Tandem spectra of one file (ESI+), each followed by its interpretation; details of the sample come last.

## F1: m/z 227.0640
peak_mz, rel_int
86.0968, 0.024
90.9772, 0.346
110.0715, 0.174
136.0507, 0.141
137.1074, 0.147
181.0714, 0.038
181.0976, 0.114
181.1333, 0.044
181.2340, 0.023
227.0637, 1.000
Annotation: Formula: undetermined. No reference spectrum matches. Retention 16 s.

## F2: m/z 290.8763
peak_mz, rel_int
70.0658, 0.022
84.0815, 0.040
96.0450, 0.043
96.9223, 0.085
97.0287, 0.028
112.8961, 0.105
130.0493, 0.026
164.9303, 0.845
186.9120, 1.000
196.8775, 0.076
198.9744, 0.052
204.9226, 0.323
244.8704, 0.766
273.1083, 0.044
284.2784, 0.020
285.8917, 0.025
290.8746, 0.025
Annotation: Reads as inorganic or metal-containing ion. Retention 15 s.

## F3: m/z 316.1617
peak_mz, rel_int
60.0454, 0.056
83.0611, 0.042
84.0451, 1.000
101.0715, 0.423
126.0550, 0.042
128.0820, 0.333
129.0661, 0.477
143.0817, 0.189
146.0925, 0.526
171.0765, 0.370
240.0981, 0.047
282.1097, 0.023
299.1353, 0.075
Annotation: [M+H]+ of C12H21N5O5; probably N2-Acetyl-glutaminyl-glutamamide, CC(=O)NC(CCC(N)=O)C(=O)NC(CCC(N)=O)C(N)=O or a near isomer. Likely class: Carboxylic acids and derivatives. Retention 18 s.
Peak formulas, by exact mass: 60.0454 = C2H6NO+; 83.0611 = C4H7N2+; 84.0451 = C4H6NO+; 101.0715 = C4H9N2O+; 126.0550 = C6H8NO2+; 128.0820 = C5H10N3O+; 129.0661 = C5H9N2O2+; 143.0817 = C6H11N2O2+; 146.0925 = C5H12N3O2+; 171.0765 = C7H11N2O3+; 240.0981 = C10H14N3O4+; 299.1353 = C12H19N4O5+
Ranked candidates for C12H21N5O5 [M+H]+: N2-Acetyl-glutaminyl-glutamamide, CC(=O)NC(CCC(N)=O)C(=O)NC(CCC(N)=O)C(N)=O (77%); something else (23%)

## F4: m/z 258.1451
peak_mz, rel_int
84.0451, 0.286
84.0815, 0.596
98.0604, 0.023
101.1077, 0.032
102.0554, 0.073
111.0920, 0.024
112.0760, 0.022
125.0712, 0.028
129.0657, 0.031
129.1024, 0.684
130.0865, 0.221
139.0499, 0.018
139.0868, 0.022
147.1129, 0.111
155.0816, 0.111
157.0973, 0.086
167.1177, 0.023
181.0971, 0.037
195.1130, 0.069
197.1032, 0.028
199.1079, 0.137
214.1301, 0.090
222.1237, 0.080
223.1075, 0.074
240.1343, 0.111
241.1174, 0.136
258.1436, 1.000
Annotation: Neutral losses: H2O to 240.1343, H2O + NH3 to 223.1075, 2 H2O to 222.1237, C5H7NO3 to 129.1024. By mass alone: 157.0973 C7H13N2O2+, 155.0816 C7H11N2O2+, 147.1129 C6H15N2O2+, 130.0865 C6H12NO2+, 129.1024 C6H13N2O+, 102.0554 C4H8NO2+. Formula: undetermined. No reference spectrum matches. Retention 16 s.

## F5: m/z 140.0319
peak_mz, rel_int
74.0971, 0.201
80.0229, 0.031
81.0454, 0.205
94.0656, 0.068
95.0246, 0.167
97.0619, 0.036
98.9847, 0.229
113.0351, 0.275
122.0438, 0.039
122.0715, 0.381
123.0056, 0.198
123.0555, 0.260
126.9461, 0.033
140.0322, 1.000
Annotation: Neutral losses: NH3 to 123.0056. By mass alone: 95.0246 C4H3N2O+. Formula: undetermined. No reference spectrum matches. Retention 18 s.

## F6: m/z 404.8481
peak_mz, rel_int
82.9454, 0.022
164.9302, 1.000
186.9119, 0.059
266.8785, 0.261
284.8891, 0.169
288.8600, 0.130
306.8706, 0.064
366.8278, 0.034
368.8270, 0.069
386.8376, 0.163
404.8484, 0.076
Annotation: Reads as inorganic or metal-containing ion. Retention 14 s.

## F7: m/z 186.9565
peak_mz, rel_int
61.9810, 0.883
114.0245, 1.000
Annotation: Reads as inorganic or metal-containing ion. A better scan would help confirm this. Retention 13 s.

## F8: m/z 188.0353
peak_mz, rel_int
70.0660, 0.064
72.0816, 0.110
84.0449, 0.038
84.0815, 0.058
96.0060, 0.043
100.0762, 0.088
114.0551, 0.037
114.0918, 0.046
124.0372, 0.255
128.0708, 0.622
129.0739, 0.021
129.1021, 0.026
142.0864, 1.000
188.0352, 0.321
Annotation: Composition C5H11NNaO3S+; not identified further. Some main peaks are unassigned, so the spectrum may be mixed. Retention 16 s.

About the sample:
Sample origin: Pseudomonas aeruginosa
Instrument: Q Exactive Focus
Preparation in this study: UHPLC-HRMS on a Q Exactive Focus in positive ionisation mode.
This injection: method: UHPLC-HRMS Q Exactive Focus positive mode; genotype: M1 mutant; strain: PA14
Title: PA M1 PA14 dataset workshop material
Keywords: workshop, pseudomonas aeruginosa
